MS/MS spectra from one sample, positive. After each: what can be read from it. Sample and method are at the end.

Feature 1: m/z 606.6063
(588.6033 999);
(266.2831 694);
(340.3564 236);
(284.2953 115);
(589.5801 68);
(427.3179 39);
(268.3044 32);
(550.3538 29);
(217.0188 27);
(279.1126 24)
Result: Ion formula probably C40H78NO2+. The selected precursor is its M+2 isotope peak. Confidence 0.54. Retention 521 s.

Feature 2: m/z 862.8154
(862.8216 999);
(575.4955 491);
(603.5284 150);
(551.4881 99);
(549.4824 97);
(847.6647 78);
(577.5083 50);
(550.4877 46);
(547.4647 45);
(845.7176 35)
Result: Ion formula probably C55H108NO5+. Retention 590 s.

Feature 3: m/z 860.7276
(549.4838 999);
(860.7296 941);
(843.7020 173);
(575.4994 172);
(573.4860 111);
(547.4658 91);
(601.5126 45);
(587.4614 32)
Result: The ion is C53H98NO7+. A better scan would help confirm this. Retention 581 s.

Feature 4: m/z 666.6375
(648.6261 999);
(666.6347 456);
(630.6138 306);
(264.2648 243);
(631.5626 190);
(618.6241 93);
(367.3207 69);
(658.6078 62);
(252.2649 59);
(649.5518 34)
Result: Ion C42H84NO4+, likely [M+H]+ of C42H83NO4; structure open. Likely class: Sphingolipids. A better scan would help confirm this. Confidence 0.90. Retention 526 s.
Peak assignments: 367.3207: C23H43O3+; 648.6261: C42H82NO3+ loss of H2O; 666.6347: C42H84NO4+ precursor

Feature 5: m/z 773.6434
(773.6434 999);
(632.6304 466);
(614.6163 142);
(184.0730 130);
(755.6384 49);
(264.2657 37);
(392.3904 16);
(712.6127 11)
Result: Losses from the precursor: H2O to 755.6384, C2H8NO4P to 632.6304. Retention 504 s.

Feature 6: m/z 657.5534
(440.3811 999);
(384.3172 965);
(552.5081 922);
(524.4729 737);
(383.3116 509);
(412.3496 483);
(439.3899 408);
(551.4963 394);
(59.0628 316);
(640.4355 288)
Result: Ion formula probably C41H78KO3+. This ion alone may not settle the call. Confidence 0.69. Retention 529 s.
Peak assignments: 551.4963: C37H68K+

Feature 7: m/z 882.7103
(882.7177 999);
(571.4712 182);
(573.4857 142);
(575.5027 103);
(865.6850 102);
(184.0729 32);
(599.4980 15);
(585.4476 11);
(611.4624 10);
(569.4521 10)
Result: Ion C55H96NO7+, likely [M+NH4]+ of C55H92O7; structure open. Likely class: Glycerolipids. Confidence 0.74. Retention 565 s.
Peak assignments: 184.0729: C9H12O4+•; 571.4712: C37H63O4+; 573.4857: C37H65O4+; 575.5027: C37H67O4+; 882.7177: C55H96NO7+ precursor

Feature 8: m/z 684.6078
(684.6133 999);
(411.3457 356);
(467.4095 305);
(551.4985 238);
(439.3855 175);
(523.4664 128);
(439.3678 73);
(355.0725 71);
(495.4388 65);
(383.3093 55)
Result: The ion is C41H82NO6+. Likely class: Glycerolipids. A better scan would help confirm this. Confidence 0.94. Retention 551 s.
Peak assignments: 411.3457: C25H47O4+; 467.4095: C29H55O4+; 495.4388: C31H59O4+; 684.6133: C41H82NO6+ precursor

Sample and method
Organism or sample type: Homo sapiens
Study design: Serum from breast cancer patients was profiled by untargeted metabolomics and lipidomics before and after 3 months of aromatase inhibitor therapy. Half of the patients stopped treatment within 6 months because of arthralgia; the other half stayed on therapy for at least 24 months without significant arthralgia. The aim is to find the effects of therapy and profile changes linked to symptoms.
Method: positive mode
Material: serum
Treatment: before aromatase inhibitor therapy
Time: baseline
Clinical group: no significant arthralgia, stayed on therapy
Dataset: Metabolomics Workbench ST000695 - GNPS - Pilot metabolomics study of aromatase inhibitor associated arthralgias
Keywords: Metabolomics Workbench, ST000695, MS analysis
